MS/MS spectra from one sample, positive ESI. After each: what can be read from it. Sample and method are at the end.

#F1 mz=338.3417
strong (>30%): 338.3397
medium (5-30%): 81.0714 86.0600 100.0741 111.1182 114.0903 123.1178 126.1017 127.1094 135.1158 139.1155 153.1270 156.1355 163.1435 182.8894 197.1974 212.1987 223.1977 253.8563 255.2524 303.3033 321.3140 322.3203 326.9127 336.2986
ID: Composition C22H44NO+; not identified further. A better scan would help confirm this. RT 7.1 min.

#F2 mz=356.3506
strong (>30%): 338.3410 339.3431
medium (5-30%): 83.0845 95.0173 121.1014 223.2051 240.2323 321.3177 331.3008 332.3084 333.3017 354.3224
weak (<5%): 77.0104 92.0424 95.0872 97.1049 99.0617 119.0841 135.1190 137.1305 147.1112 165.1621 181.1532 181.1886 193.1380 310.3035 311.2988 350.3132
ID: C22H46NO2+; most likely C22H45NO2 as [M+H]+. No structure assigned. Estimated probability 0.83. RT 7.1 min.
Peak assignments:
- m/z 338.3410 C22H44NO+
- m/z 240.2323 C15H30NO+
- m/z 121.1014 C9H13+
- m/z 83.0845 C6H11+

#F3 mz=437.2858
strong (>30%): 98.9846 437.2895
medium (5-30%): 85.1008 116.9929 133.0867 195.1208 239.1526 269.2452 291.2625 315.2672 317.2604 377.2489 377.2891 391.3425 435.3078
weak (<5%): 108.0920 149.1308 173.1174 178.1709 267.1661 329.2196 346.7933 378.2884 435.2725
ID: Tentative composition C23H42NaO6+. A better scan would help confirm this. Estimated probability 0.76. RT 7.3 min.
Peak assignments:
- m/z 437.2895 C23H42NaO6+ precursor
- m/z 377.2891 C20H41O6+
- m/z 269.2452 C17H33O2+
- m/z 173.1174 C9H17O3+
- m/z 85.1008 C6H13+

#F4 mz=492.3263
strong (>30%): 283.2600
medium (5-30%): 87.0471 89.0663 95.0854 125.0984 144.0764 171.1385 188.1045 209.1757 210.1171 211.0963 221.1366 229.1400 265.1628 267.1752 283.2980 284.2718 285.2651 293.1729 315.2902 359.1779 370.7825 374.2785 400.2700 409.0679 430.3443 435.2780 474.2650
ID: Fragments with one fitting formula: 171.1385 C10H19O2+, 95.0854 C7H11+. RT 7.3 min.

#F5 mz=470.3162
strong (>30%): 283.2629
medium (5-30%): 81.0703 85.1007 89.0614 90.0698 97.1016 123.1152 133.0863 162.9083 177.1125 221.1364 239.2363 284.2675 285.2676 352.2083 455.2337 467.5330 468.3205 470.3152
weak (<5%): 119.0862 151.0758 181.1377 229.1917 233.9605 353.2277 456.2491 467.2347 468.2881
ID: Fragments with one fitting formula: 133.0863 C6H13O3+, 97.1016 C7H13+, 85.1007 C6H13+, 81.0703 C6H9+. RT 7.3 min.

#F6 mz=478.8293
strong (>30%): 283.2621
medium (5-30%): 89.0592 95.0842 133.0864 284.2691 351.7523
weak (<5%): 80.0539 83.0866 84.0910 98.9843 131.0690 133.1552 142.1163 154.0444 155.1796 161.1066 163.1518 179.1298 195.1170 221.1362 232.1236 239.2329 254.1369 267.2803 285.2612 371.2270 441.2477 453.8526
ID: Fragments with one fitting formula: 133.0864 C6H13O3+, 89.0592 C4H9O2+. RT 7.3 min.

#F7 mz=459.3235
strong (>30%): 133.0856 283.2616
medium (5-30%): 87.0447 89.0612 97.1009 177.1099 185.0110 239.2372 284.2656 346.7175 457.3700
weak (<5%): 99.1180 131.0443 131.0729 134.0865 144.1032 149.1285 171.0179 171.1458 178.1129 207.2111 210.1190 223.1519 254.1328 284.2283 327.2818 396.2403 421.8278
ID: Tentative composition C27H43N2O4+. A better scan would help confirm this. Estimated probability 0.57. RT 7.3 min.
Peak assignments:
- m/z 283.2616 C18H35O2+
- m/z 239.2372 C16H31O+
- m/z 97.1009 C7H13+
- m/z 87.0447 C4H7O2+

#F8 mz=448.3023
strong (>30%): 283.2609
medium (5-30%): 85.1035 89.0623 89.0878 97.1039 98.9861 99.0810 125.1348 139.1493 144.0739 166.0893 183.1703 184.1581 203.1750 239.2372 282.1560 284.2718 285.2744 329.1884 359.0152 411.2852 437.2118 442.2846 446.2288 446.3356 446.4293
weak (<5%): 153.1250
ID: Tentative composition C26H42NO5+. A better scan would help confirm this. Estimated probability 0.84. RT 7.4 min.
Peak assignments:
- m/z 283.2609 C18H35O2+
- m/z 239.2372 C16H31O+
- m/z 99.0810 C6H11O+

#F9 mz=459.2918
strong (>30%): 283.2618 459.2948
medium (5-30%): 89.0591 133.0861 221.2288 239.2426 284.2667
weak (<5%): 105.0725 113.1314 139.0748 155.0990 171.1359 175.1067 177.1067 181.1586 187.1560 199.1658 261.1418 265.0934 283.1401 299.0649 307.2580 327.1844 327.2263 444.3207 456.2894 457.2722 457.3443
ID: Tentative composition C24H43O8+. A better scan would help confirm this. Estimated probability 0.75. RT 7.4 min.
Peak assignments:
- m/z 459.2948 C24H43O8+ precursor
- m/z 283.2618 C18H35O2+
- m/z 181.1586 C12H21O+
- m/z 139.0748 C8H11O2+
- m/z 133.0861 C6H13O3+
- m/z 113.1314 C8H17+
- m/z 89.0591 C4H9O2+

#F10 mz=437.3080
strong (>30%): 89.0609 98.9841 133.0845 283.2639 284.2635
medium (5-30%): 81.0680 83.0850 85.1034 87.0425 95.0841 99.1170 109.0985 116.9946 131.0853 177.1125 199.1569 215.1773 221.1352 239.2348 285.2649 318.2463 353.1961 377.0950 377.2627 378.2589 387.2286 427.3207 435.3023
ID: Fragments with one fitting formula: 131.0853 C10H11+, 99.1170 C7H15+, 83.0850 C6H11+. RT 7.4 min.

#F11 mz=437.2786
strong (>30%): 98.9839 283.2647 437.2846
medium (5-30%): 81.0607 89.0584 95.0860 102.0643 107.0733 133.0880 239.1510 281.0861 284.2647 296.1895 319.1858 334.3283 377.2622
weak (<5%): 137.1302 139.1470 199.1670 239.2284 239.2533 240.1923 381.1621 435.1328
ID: Fragments with one fitting formula: 139.1470 C10H19+, 95.0860 C7H11+. RT 7.4 min.

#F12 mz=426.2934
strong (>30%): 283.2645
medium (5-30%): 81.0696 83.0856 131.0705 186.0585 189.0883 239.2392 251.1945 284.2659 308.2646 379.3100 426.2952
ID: Fragments with one fitting formula: 131.0705 C6H11O3+, 83.0856 C6H11+, 81.0696 C6H9+. RT 7.4 min.

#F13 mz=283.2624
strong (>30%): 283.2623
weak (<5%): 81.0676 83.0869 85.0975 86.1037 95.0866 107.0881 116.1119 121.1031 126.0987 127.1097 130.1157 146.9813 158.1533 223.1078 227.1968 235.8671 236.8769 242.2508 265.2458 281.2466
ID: C18H35O2+; most likely C18H34O2 as [M+H]+. No structure assigned. RT 7.5 min.

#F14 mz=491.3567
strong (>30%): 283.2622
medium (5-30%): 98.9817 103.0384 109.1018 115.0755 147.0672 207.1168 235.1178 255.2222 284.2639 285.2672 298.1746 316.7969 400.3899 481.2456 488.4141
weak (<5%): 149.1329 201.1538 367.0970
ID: Tentatively CCCCCCCCCCCCCCCC(=O)OCCOCCOCCOCCOCC(=O)O or a related isomer (C26H50O8, [M+H]+). A better scan would help confirm this. Estimated probability 0.67. RT 7.5 min.
Peak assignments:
- m/z 283.2622 C18H35O2+
- m/z 235.1178 C10H19O6+
- m/z 207.1168 C16H15+
- m/z 115.0755 C6H11O2+
- m/z 109.1018 C8H13+
- m/z 103.0384 C4H7O3+
Chance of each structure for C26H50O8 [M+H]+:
- CCCCCCCCCCCCCCCC(=O)OCCOCCOCCOCCOCC(=O)O 67%
- none of these 33%

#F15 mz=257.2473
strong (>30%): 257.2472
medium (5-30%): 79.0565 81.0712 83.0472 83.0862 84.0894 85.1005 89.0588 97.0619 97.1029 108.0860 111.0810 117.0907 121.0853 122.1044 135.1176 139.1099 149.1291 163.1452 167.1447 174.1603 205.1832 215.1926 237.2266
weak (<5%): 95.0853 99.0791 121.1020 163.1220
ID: Composition C16H33O2+; not identified further. RT 7.6 min.

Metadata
Source: Homo sapiens
Acquired on: maXis
Study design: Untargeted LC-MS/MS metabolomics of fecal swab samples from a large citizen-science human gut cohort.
Clinical group: unhealthy (not otherwise specified)
Material: feces
Extract: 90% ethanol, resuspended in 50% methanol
Data set: AmericanGut3K dataset
